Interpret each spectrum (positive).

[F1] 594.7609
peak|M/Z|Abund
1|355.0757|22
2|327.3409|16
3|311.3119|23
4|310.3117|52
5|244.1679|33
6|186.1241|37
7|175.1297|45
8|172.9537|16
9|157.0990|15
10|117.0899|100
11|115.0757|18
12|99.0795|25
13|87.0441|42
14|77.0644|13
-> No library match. No formula scored well. By mass alone: 115.0757 C6H11O2+, 87.0441 C4H7O2+. RT 555 s.

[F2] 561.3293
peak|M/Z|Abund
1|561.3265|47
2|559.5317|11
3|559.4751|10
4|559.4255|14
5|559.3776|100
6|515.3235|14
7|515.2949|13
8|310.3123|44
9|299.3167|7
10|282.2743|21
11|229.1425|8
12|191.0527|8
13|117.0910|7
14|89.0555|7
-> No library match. No formula scored well. Precursor loses CH2O2 to 515.3235. By mass alone: 117.0910 C6H13O2+. RT 560 s.

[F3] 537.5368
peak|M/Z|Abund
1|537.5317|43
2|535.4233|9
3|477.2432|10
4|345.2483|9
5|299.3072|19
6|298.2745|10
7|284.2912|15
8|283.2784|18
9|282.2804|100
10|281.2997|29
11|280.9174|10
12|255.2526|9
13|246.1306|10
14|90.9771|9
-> The ion is C34H69N2O2+. A better scan would help confirm this. RT 562 s.

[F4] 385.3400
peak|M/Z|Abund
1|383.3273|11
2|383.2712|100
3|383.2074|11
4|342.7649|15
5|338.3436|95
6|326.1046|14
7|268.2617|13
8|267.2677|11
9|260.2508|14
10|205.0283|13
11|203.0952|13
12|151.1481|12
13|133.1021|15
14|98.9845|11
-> Best ion formula, uncertain: C22H45N2O3+. A better scan would help confirm this. RT 564 s.

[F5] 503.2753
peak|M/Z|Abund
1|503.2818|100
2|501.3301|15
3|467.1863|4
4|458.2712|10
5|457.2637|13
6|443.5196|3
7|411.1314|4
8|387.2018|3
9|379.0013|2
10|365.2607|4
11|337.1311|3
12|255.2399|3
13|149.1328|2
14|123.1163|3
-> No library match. No formula scored well. By mass alone: 149.1328 C11H17+, 123.1163 C9H15+. RT 576 s.

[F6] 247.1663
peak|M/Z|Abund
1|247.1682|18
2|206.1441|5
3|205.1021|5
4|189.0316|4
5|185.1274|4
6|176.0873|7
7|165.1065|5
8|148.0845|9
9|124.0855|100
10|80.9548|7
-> Best ion formula, uncertain: C12H19N6+. A better scan would help confirm this. RT 577 s.

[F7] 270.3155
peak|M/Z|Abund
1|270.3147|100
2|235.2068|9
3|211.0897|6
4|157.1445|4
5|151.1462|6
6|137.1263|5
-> The ion is C18H40N+. RT 577 s.

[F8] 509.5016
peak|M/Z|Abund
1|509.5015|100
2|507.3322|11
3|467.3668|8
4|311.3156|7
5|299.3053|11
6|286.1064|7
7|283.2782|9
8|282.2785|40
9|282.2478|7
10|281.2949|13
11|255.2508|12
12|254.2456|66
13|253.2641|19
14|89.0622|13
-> The ion is C32H65N2O2+. RT 579 s.

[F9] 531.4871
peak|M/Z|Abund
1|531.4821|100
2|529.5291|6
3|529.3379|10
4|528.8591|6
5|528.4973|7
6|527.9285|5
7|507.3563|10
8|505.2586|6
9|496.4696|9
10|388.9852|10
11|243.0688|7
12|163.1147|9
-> Best ion formula, uncertain: C32H64N2NaO2+. Another ion of the same compound would help confirm this. RT 580 s.

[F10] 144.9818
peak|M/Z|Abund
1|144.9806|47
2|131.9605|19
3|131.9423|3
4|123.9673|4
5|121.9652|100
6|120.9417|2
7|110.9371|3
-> Reads as inorganic or metal-containing ion. (p = 0.80). RT 594 s.

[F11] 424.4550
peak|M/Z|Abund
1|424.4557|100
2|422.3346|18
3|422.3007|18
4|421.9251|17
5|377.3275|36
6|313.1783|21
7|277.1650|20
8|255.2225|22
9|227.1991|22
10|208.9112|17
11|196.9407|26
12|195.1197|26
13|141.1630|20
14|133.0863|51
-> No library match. No formula scored well. By mass alone: 141.1630 C10H21+, 133.0863 C6H13O3+. Commonly read as 133.0863 (polyethylene glycol unit), though other structures fit. RT 596 s.

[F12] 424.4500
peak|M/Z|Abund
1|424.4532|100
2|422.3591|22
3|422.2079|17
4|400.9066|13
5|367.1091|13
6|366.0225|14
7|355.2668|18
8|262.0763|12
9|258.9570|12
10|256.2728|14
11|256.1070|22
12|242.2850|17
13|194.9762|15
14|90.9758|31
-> Best ion formula, uncertain: C28H58NO+. A better scan would help confirm this. Much of the strong signal is not assigned to this ion. RT 597 s.

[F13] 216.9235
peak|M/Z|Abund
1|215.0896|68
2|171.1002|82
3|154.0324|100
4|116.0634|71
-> Reads as salt cluster ion (C2O2ClF3Na3+). A better scan would help confirm this. (p = 0.86). RT 601 s.

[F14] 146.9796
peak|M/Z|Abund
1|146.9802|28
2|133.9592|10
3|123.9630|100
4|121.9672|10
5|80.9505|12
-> Reads as inorganic or metal-containing ion. (p = 0.80). RT 606 s.

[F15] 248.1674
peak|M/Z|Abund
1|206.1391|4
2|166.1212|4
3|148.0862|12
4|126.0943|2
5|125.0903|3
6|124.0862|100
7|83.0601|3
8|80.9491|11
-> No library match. No formula scored well. RT 610 s.

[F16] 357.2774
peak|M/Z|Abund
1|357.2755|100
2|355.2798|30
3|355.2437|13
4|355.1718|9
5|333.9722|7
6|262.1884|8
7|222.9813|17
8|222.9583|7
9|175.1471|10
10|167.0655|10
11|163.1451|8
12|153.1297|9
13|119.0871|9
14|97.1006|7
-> Best ion formula, uncertain: C24H37O2+. A better scan would help confirm this. RT 614 s.

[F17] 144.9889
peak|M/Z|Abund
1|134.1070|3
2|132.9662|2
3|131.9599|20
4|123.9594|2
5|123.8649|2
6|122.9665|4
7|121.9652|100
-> Reads as inorganic or metal-containing ion. (p = 0.80). RT 615 s.

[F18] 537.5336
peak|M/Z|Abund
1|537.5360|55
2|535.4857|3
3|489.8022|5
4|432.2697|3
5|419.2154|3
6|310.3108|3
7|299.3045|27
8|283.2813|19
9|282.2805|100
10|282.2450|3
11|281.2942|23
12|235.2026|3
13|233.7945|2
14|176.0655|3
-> The ion is C34H69N2O2+. A better scan would help confirm this. RT 623 s.

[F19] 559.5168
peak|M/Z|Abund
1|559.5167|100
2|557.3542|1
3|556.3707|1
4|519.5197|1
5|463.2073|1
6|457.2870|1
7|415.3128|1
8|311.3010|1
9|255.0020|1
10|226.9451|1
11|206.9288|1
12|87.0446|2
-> Best ion formula, uncertain: C34H68N2NaO2+. Another ion of the same compound would help confirm this. RT 623 s.

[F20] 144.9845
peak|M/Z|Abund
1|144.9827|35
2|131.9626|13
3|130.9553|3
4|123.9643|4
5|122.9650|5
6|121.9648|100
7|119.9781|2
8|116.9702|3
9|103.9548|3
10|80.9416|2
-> Reads as inorganic or metal-containing ion. A better scan would help confirm this. (p = 0.66). RT 624 s.

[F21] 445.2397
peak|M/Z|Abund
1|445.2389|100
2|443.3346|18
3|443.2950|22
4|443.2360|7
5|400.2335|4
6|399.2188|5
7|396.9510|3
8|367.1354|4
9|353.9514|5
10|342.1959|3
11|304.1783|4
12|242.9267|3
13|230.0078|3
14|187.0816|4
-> The ion is C27H30FN4O+. A better scan would help confirm this. RT 626 s.

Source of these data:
Source: Homo sapiens
MS platform: maXis impact HD
Study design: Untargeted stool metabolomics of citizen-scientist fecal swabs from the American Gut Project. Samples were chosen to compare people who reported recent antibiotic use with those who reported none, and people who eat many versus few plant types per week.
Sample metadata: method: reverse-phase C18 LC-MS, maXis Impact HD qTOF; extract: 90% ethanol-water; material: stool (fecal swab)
Project: American Gut Phase 1 - Metabolomics
MassIVE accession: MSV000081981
